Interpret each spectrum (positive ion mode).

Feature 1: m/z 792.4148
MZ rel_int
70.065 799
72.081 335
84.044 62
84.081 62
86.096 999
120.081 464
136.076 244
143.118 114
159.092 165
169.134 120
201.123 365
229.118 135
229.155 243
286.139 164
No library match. Formula: undetermined. Small ions: 169.134 C9H17N2O+, 159.092 C10H11N2+, 86.096 C5H12N+, 84.081 C5H10N+, 84.044 C4H6NO+, 72.081 C4H10N+, 70.065 C4H8N+. Commonly read as 159.092 (tryptophan immonium), 86.096 (leucine or isoleucine immonium), 70.065 (proline immonium), though other structures fit. Retention 3.4 min.

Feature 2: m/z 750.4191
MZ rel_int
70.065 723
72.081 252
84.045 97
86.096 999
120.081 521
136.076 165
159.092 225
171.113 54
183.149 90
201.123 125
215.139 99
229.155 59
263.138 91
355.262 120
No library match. Formula: undetermined. Small ions: 159.092 C10H11N2+, 86.096 C5H12N+, 84.045 C4H6NO+, 72.081 C4H10N+, 70.065 C4H8N+. Commonly read as 159.092 (tryptophan immonium), 86.096 (leucine or isoleucine immonium), 70.065 (proline immonium), though other structures fit. Retention 3.4 min.

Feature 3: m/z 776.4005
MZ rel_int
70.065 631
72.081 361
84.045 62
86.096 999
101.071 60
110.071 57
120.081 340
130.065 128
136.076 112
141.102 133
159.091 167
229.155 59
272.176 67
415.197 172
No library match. Formula: undetermined. Small ions: 159.091 C10H11N2+, 141.102 C7H13N2O+, 130.065 C9H8N+, 110.071 C5H8N3+, 101.071 C4H9N2O+, 86.096 C5H12N+, 84.045 C4H6NO+, 72.081 C4H10N+, 70.065 C4H8N+. Commonly read as 159.091 (tryptophan immonium), 86.096 (leucine or isoleucine immonium), 70.065 (proline immonium), though other structures fit. Retention 3.4 min.

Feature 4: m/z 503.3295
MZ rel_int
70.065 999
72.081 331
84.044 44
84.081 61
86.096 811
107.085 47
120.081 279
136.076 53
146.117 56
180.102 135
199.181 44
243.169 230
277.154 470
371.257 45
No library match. Ranked ion formulas (unconfirmed): C29H47N2O3S+ (score 0.55, explains 97%). Under C29H47N2O3S+: fragment formulas: 371.257 C24H35O3+, 277.154 C15H21N2O3+, 243.169 C12H23N2O3+, 199.181 C11H23N2O+, 180.102 C10H14NO2+, 146.117 C7H16NO2+, 107.085 C8H11+, 86.096 C5H12N+, 84.081 C5H10N+, 84.044 C4H6NO+, 72.081 C4H10N+, 70.065 C4H8N+. Retention 3.5 min.

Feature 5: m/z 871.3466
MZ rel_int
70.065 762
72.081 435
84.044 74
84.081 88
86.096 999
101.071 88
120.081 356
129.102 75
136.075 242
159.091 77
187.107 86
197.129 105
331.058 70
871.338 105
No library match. Formula: undetermined. Small ions: 159.091 C10H11N2+, 101.071 C4H9N2O+, 86.096 C5H12N+, 84.081 C5H10N+, 84.044 C4H6NO+, 72.081 C4H10N+, 70.065 C4H8N+. Commonly read as 86.096 (leucine or isoleucine immonium), 70.065 (proline immonium), though other structures fit. Retention 3.5 min.

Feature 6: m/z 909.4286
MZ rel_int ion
70.065 539 C4H8N+
72.081 247 C4H10N+
84.045 63 C4H6NO+
84.081 108 C5H10N+
86.096 999 C5H12N+
104.053 90
110.071 83 C5H8N3+
120.081 419
129.102 96
136.075 205
159.092 207 C10H11N2+
201.124 73 C9H17N2O3+
205.048 62
213.085 70
Ion formula probably C50H61N4O12+. This ion alone may not settle the call. Retention 3.5 min.

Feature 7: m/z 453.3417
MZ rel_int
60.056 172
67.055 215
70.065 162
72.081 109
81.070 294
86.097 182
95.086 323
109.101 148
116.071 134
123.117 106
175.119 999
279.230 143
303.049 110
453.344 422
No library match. Ranked ion formulas (unconfirmed): C24H45N4O4+ (score 0.62, explains 92%). Top candidate: [M+H]+ of C24H44N4O4. Under C24H45N4O4+: main product ions: 175.119 C6H15N4O2+, 123.117 C9H15+, 116.071 C5H10NO2+, 109.101 C8H13+, 95.086 C7H11+, 86.097 C5H12N+, 81.070 C6H9+, 72.081 C4H10N+, 70.065 C4H8N+, 67.055 C5H7+. Retention 3.7 min.

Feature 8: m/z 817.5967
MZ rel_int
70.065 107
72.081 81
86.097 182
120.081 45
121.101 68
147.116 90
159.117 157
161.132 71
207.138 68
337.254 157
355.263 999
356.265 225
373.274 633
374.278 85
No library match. Formula: undetermined. Small ions: 161.132 C12H17+, 159.117 C12H15+, 147.116 C11H15+, 121.101 C9H13+, 86.097 C5H12N+, 72.081 C4H10N+, 70.065 C4H8N+. Commonly read as 86.097 (leucine or isoleucine immonium), though other structures fit. Retention 4.0 min.

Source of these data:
Organism: Mus musculus
Instrument: Q Exactive
Material: feces
Strain: C57BL/6N
Method: C18 UHPLC, Q Exactive, positive mode
Data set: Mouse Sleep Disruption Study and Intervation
Keywords: Sleep Disruption
